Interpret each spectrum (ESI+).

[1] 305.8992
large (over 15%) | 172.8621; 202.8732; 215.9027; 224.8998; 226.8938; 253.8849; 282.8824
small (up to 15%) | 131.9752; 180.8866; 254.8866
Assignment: Reads as inorganic or metal-containing ion. This scan alone may not settle the call. Elutes at 12.7 min.

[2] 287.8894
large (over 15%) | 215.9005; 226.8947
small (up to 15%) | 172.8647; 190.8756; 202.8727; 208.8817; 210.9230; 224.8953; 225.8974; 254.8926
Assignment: Reads as inorganic or metal-containing ion. Elutes at 12.7 min.

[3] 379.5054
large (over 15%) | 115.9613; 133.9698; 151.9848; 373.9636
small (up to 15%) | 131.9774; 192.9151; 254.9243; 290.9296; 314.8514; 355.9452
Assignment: Reads as inorganic or metal-containing ion. This scan alone may not settle the call. Elutes at 12.7 min.

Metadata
Mass spectrometer: maXis
Run details: run type: blank
Title: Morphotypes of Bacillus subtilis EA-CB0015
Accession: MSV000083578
